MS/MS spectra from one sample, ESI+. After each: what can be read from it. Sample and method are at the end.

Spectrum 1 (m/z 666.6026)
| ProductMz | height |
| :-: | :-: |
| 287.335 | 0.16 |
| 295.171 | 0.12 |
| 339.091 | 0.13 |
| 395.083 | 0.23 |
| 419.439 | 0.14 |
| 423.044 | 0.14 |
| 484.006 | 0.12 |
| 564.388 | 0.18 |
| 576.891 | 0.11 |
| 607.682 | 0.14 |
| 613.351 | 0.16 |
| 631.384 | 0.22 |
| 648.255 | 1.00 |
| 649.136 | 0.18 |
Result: Tentative composition C41H80NO5+. Some main peaks are unassigned, so the spectrum may be mixed. tR 91.4 min. Energy setting: 35.

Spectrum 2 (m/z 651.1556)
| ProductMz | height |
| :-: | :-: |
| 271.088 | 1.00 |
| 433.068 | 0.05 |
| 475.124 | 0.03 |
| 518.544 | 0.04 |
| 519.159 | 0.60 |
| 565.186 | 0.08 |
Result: Tentative formulas, best first: C37H26F3N2O4S+ (81% of fragment height). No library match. tR 91.9 min. Energy setting: 35.

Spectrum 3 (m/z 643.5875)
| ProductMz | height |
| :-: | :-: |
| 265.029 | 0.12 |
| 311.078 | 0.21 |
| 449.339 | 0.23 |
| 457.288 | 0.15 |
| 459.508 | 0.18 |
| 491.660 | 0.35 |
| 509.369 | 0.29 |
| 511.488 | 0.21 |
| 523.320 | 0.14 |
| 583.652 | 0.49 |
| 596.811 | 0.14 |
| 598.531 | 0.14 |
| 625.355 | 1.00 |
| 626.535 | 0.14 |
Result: Losses from the precursor: C2H7N to 598.531. No confident formula. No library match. tR 92.2 min. Energy setting: 35.

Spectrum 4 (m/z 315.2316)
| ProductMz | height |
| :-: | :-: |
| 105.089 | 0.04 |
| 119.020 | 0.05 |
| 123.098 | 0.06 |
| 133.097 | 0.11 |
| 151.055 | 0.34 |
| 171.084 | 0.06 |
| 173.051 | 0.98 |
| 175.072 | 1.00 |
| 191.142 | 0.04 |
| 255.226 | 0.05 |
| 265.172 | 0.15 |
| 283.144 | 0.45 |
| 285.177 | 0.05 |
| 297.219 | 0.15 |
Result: No confident formula. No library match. tR 93.2 min. Energy setting: 35.

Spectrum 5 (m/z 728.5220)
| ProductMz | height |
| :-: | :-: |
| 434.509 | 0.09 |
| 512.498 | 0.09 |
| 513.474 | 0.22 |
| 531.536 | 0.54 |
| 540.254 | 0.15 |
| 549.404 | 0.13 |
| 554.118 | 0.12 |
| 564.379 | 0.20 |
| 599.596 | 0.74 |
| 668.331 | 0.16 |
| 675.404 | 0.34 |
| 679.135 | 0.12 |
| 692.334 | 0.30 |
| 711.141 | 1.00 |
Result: Tentative composition C40H75NO8P+. Some main peaks are unassigned, so the spectrum may be mixed. tR 93.4 min. Energy setting: 35.

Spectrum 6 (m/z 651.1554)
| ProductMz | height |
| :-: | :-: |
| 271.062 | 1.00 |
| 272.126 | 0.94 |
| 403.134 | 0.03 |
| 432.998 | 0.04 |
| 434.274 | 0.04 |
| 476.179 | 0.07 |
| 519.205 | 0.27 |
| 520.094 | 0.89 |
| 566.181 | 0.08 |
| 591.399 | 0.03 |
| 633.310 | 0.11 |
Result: Tentative formulas, best first: C37H26F3N2O4S+ (74% of fragment height). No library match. tR 93.5 min. Energy setting: 35.

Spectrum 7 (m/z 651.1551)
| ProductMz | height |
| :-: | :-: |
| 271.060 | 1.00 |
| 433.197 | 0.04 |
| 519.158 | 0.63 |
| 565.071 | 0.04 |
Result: Tentative formulas, best first: C21H37N2O17P2+ (85% of fragment height). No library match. tR 93.6 min. Energy setting: 35.

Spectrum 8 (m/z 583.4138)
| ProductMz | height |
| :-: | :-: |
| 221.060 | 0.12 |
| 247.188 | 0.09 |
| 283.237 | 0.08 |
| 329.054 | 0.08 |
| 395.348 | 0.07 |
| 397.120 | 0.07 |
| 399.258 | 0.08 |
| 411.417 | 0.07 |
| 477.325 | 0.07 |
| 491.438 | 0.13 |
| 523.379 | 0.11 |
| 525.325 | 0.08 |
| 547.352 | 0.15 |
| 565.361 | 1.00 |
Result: Tentative composition C40H55O3+. Another ion of the same compound would help confirm this. Some main peaks are unassigned, so the spectrum may be mixed. tR 93.9 min. Energy setting: 35.

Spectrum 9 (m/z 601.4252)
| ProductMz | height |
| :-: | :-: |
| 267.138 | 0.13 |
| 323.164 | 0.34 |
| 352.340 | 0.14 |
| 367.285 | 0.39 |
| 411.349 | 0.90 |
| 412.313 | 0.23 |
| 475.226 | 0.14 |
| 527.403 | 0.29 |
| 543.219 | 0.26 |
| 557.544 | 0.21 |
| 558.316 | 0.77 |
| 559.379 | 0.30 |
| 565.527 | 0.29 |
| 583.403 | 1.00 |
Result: Tentative composition C40H57O4+. This scan alone may not settle the call. Some main peaks are unassigned, so the spectrum may be mixed. tR 94.0 min. Energy setting: 35.

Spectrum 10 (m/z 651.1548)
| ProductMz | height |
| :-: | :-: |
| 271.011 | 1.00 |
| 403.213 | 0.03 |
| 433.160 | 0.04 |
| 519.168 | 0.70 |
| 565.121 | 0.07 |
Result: Tentative formulas, best first: C21H37N2O17P2+ (89% of fragment height); C23H32N4O16P+ (85% of fragment height). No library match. tR 94.0 min. Energy setting: 35.

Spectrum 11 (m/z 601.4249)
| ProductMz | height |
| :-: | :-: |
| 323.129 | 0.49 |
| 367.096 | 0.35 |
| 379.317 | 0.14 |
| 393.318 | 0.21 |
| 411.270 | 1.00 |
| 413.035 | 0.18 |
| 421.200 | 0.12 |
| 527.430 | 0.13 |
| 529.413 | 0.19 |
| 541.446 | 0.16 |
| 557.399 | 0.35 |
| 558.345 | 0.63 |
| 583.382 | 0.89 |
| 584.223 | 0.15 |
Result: Tentative composition C40H57O4+. Some main peaks are unassigned, so the spectrum may be mixed. tR 94.0 min. Energy setting: 35.

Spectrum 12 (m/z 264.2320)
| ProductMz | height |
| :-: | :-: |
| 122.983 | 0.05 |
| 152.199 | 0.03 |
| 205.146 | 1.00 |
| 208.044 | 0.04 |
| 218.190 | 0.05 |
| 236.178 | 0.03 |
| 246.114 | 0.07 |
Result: Tentative formulas, best first: C17H30NO+ (39% of fragment height). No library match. tR 94.3 min. Energy setting: 35.

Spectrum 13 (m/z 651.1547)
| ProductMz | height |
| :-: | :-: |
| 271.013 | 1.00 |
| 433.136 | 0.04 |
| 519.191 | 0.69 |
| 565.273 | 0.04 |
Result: Tentative formulas, best first: C23H32N4O16P+ (72% of fragment height). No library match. tR 94.5 min. Energy setting: 35.

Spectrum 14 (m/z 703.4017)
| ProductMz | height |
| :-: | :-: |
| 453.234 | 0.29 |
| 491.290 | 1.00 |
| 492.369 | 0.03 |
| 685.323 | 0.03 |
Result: Tentative formulas, best first: C34H59N2O13+ (82% of fragment height). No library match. tR 94.6 min. Energy setting: 35.

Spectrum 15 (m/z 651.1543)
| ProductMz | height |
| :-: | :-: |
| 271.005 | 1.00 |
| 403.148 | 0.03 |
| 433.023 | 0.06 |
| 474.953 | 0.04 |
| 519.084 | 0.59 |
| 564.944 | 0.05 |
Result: Tentative formulas, best first: C23H32N4O16P+ (76% of fragment height). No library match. tR 94.9 min. Energy setting: 35.

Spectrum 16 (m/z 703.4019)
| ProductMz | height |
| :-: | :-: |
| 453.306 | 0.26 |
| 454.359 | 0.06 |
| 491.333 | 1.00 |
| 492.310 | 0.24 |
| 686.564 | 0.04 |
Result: Tentative formulas, best first: C37H60NaO11+ (88% of fragment height). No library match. tR 95.0 min. Energy setting: 35.

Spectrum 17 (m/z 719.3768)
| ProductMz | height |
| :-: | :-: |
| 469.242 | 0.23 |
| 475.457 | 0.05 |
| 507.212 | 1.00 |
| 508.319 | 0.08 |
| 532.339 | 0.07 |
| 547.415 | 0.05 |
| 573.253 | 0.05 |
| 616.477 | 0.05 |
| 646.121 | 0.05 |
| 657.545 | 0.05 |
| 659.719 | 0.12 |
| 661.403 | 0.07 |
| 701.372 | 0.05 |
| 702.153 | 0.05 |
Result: Tentative formulas, best first: C34H59N2O12S+ (56% of fragment height). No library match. tR 95.4 min. Energy setting: 35.

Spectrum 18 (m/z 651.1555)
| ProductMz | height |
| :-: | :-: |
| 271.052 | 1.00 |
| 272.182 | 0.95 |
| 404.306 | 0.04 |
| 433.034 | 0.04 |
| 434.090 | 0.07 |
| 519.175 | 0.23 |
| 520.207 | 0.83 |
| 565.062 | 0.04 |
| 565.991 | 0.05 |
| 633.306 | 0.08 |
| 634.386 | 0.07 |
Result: Tentative formulas, best first: C40H28FN2O2S2+ (67% of fragment height). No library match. tR 95.5 min. Energy setting: 35.

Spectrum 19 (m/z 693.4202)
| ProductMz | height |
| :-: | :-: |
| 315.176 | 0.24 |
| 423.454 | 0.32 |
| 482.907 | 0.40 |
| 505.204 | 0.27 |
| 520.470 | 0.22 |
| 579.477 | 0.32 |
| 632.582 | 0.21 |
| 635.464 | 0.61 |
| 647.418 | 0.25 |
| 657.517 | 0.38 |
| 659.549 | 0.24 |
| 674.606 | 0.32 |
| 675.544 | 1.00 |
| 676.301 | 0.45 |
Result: Tentative composition C38H61O11+. Some main peaks are unassigned, so the spectrum may be mixed. tR 95.7 min. Energy setting: 35.

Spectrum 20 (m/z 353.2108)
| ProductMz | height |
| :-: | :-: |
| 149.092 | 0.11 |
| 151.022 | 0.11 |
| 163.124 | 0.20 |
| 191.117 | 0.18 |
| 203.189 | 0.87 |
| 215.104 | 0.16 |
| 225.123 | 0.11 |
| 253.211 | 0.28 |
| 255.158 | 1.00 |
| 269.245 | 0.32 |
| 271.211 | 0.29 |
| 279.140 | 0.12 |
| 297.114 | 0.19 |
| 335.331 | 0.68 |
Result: No confident formula. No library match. tR 96.2 min. Energy setting: 35.

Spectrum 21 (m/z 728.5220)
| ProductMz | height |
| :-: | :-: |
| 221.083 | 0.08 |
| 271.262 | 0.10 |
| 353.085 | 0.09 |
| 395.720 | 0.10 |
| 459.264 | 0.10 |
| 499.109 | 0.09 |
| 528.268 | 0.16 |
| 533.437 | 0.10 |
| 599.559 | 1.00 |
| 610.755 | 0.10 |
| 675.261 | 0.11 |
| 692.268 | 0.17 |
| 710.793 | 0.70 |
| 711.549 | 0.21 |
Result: Tentative composition C40H75NO8P+. Some main peaks are unassigned, so the spectrum may be mixed. tR 96.3 min. Energy setting: 35.

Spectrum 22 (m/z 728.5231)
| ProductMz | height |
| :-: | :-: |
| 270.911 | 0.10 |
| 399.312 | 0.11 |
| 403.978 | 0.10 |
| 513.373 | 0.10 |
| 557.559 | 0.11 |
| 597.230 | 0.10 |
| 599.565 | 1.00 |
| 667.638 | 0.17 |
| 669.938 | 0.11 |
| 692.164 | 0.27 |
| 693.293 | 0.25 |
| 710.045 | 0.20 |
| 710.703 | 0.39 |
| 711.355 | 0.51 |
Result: Tentative composition C40H75NO8P+. Some main peaks are unassigned, so the spectrum may be mixed. tR 96.4 min. Energy setting: 35.

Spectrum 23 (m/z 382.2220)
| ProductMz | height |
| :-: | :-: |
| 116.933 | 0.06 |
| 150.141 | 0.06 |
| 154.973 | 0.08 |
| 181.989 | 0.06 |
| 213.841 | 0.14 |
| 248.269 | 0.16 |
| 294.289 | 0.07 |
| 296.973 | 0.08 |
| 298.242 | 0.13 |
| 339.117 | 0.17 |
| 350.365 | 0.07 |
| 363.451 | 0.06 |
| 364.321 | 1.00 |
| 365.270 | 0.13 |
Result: Tentative composition C20H32NO6+. This scan alone may not settle the call. Some main peaks are unassigned, so the spectrum may be mixed. tR 96.4 min. Energy setting: 35.

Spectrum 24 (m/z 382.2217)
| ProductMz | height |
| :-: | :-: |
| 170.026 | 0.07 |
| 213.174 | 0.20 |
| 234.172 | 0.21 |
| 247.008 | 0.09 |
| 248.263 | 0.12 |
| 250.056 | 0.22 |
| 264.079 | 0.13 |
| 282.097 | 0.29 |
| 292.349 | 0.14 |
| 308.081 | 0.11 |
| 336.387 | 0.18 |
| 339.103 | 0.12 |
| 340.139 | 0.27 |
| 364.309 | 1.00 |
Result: Tentative composition C20H32NO6+. This scan alone may not settle the call. Some main peaks are unassigned, so the spectrum may be mixed. tR 96.4 min. Energy setting: 35.

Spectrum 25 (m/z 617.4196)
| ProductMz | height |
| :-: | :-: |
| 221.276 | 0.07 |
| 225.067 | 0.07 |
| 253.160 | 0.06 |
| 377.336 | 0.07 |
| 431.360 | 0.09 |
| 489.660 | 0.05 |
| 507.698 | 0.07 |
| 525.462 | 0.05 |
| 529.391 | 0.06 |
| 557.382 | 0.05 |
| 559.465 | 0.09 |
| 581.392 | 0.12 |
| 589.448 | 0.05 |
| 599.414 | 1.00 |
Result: Tentative composition C40H57O5+. tR 96.5 min. Energy setting: 35.

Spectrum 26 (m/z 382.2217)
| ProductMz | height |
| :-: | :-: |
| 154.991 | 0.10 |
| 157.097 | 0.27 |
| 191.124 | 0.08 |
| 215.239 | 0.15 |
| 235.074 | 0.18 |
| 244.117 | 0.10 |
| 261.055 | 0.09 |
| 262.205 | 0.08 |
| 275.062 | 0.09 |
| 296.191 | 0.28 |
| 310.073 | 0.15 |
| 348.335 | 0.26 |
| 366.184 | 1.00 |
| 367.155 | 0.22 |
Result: Tentative composition C20H32NO6+. This scan alone may not settle the call. Some main peaks are unassigned, so the spectrum may be mixed. tR 96.5 min. Energy setting: 35.

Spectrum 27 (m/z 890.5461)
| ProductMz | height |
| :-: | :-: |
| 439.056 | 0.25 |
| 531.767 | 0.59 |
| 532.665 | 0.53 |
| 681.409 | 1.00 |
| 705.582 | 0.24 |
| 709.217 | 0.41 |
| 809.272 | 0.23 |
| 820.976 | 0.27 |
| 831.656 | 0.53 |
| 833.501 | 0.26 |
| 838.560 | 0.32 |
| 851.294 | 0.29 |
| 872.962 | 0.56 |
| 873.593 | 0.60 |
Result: Tentative composition C45H80NO16+. Some main peaks are unassigned, so the spectrum may be mixed. tR 96.6 min. Energy setting: 35.

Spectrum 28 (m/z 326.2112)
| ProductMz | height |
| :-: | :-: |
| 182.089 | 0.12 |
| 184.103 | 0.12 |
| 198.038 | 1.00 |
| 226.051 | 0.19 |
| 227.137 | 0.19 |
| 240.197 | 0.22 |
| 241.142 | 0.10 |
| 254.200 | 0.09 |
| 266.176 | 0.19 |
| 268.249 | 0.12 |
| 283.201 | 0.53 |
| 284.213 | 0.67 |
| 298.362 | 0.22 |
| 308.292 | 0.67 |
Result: Tentative composition C21H28NO2+. Some main peaks are unassigned, so the spectrum may be mixed. tR 96.8 min. Energy setting: 35.

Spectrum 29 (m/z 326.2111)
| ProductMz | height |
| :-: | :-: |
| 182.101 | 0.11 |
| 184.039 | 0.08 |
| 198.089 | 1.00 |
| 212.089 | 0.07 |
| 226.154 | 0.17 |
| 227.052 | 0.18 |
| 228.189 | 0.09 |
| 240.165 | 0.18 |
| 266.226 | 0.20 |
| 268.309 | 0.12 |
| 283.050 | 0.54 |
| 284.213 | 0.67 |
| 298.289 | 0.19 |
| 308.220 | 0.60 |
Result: Tentative composition C21H28NO2+. This scan alone may not settle the call. Some main peaks are unassigned, so the spectrum may be mixed. tR 96.8 min. Energy setting: 35.

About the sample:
Listed for the study as a whole: Petroselinum crispum, blank sample
MS platform: LTQ-FT (Thermo Fisher Scientific)
Sample: tissue: shoot; organism: Petroselinum crispum; cultivar: Paramount; treatment: greenhouse grown
Title: LC-MS analysis of parsley
